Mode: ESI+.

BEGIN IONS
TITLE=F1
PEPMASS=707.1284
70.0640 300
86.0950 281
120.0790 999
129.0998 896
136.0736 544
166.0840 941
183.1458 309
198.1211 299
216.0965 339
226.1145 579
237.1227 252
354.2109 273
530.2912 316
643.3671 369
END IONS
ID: Small ions: 70.0640 C4H8N+. It comes off at 217 s.

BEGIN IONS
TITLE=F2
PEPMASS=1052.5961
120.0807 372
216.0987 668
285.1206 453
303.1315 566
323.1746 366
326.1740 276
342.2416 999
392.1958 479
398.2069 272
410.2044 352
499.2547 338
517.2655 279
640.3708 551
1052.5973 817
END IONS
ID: Unknown. It comes off at 284 s.

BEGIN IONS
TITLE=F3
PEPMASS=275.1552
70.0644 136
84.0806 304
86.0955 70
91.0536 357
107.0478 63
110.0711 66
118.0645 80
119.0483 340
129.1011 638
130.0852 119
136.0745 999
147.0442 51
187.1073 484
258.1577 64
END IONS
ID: Small ions: 118.0645 C8H8N+, 91.0536 C7H7+, 86.0955 C5H12N+, 84.0806 C5H10N+, 70.0644 C4H8N+. It comes off at 27 s.

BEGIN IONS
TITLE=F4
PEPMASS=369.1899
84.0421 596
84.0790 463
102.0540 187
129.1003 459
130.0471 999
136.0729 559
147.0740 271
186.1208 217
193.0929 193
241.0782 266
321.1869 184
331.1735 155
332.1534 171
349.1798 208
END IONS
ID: Losses from the precursor: HF to 349.1798. Small ions: 102.0540 C4H8NO2+. It comes off at 131 s.

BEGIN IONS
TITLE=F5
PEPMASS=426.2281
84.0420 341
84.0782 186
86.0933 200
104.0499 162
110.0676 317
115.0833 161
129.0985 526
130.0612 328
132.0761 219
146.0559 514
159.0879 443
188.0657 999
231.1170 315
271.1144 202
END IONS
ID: Small ions: 104.0499 C7H6N+. It comes off at 166 s.

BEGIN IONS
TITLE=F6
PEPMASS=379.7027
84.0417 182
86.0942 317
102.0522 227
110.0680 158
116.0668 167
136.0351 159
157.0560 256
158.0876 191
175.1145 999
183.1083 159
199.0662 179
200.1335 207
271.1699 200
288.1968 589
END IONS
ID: No confident match or formula. It comes off at 156 s.

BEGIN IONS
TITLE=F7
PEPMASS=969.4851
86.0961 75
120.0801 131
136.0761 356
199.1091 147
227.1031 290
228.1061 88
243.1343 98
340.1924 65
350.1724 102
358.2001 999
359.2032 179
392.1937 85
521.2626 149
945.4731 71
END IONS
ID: Small ions: 136.0761 C8H10NO+, 86.0961 C5H12N+. It comes off at 252 s.

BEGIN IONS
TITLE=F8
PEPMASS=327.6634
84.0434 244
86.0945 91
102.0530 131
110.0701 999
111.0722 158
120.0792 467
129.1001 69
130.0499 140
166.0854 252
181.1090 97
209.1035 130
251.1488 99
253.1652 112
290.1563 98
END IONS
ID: No annotation. It comes off at 31 s.

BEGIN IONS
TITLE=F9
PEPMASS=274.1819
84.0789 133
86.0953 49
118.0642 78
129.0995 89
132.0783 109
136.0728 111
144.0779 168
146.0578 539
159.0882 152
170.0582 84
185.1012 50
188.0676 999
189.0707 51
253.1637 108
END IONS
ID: Ion formula C17H24NO2+; adduct and structure open. Much of the strong signal is not assigned to this ion. It comes off at 102 s.

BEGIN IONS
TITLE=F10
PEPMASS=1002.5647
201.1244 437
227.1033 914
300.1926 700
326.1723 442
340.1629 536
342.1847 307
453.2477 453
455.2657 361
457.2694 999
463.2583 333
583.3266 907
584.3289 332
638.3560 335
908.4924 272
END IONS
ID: Not annotated. It comes off at 302 s.

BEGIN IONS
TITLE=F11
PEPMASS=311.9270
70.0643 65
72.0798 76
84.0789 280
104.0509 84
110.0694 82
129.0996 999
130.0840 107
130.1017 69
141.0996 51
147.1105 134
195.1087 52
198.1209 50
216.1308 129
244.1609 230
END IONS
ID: Small ions: 72.0798 C4H10N+, 70.0643 C4H8N+. It comes off at 129 s.

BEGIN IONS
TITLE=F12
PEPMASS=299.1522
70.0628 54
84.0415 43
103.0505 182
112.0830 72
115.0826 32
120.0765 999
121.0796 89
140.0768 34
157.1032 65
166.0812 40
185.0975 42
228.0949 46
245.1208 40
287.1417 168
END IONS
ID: Candidate ion formulas, none certain: C16H19N4O2+ (33% of fragment height). It comes off at 159 s.

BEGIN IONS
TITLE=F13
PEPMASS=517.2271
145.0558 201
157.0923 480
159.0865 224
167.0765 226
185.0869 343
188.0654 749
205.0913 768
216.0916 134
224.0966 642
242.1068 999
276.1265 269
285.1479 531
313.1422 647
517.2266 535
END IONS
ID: Candidate ion formulas, none certain: C27H32F3N4OS+ (97% of fragment height). It comes off at 158 s.

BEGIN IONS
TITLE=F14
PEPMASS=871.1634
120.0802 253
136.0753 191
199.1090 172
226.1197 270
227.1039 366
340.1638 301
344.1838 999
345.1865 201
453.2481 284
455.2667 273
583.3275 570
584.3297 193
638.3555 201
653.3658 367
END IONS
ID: Not annotated. It comes off at 275 s.

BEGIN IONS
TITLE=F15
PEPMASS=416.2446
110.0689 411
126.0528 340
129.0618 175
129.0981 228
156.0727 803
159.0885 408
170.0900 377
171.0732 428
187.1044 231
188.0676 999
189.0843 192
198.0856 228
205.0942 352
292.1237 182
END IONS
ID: Not annotated. It comes off at 126 s.

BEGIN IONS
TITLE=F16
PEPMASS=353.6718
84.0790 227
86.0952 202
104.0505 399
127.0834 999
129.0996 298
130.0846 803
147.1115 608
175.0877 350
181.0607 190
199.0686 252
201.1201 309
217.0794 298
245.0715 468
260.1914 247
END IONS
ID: Small ions: 104.0505 C7H6N+. It comes off at 99 s.

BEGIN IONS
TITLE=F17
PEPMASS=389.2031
84.0430 183
86.0962 212 C5H12N+
101.0695 93
120.0647 104 C4H10NO3+
129.0644 82
129.1022 146
130.0487 352
147.0760 208 C5H11N2O3+
173.0918 110 C7H13N2O3+
173.1285 999 C8H17N2O2+
201.1228 108 C9H17N2O3+ (C7H12N2O4 lost)
215.1363 116
241.0836 143 C10H13N2O5+ (C6H16N2O2 lost)
258.1104 129
END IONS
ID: C16H29N4O7+; most likely C16H28N4O7 as [M+H]+. No structure assigned. A better scan would help confirm this. Confidence 0.84. It comes off at 24 s.
Ranked candidates for C16H28N4O7 [M+H]+: Leu-Glu-Gln, CC(C)CC(N)C(=O)NC(CCC(=O)O)C(=O)NC(CCC(N)=O)C(=O)O: 7%; Ile-Glu-Gln, CCC(C)C(N)C(=O)NC(CCC(=O)O)C(=O)NC(CCC(N)=O)C(=O)O: 5%; none of these: 88%

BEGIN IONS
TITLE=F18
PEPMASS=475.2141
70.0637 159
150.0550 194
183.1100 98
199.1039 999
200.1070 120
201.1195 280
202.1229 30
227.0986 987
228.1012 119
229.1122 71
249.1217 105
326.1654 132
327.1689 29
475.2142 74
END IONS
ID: Candidate ion formulas, none certain: C21H35N2O8S+ (85% of fragment height). It comes off at 143 s.

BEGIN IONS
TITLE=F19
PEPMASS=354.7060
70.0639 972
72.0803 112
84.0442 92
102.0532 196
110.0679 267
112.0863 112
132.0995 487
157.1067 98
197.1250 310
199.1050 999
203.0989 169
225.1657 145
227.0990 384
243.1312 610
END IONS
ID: Small ions: 112.0863 C5H10N3+, 84.0442 C4H6NO+, 72.0803 C4H10N+. It comes off at 133 s.

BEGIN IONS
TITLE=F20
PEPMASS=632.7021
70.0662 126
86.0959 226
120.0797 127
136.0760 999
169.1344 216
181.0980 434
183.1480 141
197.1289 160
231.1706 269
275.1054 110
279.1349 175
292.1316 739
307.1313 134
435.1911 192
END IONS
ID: Small ions: 169.1344 C9H17N2O+, 86.0959 C5H12N+, 70.0662 C4H8N+. It comes off at 271 s.

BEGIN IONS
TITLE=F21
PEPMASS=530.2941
70.0649 123 C4H8N+
86.0954 72 C5H12N+
120.0789 199
127.0844 394
129.1013 96
132.1014 71 C6H14NO2+
136.0742 132
155.0798 608 C5H9N5O+•
183.1497 58 C10H19N2O+
186.1233 136 C8H16N3O2+
229.1530 999
230.1559 140
284.1235 255
397.2028 104 C13H29N6O8+ (C9H11N lost)
END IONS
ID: Tentative composition C22H40N7O8+. This spectrum alone may not be enough to confirm it. Confidence 0.65. It comes off at 223 s.

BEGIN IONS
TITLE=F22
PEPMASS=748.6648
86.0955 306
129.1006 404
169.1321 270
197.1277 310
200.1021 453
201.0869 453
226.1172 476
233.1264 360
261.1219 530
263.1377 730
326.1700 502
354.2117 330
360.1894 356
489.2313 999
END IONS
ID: Small ions: 86.0955 C5H12N+. It comes off at 213 s.

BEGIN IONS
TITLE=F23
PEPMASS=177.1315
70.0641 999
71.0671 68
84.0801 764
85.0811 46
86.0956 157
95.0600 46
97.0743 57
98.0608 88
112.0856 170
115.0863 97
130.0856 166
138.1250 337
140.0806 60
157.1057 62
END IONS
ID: Unknown. It comes off at 53 s.

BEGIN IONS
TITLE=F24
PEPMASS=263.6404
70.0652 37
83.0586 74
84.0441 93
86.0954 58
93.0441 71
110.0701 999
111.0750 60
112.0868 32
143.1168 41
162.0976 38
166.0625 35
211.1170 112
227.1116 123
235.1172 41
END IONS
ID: Not annotated. It comes off at 49 s.

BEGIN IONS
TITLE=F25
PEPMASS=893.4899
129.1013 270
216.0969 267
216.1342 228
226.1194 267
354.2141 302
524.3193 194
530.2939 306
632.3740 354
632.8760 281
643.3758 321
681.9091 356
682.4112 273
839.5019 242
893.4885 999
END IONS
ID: No annotation. It comes off at 201 s.

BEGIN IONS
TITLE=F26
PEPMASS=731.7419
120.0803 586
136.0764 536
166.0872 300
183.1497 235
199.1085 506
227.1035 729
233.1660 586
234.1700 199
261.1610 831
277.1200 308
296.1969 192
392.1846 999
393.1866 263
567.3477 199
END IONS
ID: Small ions: 136.0764 C8H10NO+. It comes off at 252 s.

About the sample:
Source: Mus musculus
Instrument: impact
Preparation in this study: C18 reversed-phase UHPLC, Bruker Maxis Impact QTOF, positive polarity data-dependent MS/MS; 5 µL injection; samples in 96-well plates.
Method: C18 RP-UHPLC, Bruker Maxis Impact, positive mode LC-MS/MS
Keywords: GNPS, Metabolomics, mus musculus
Repository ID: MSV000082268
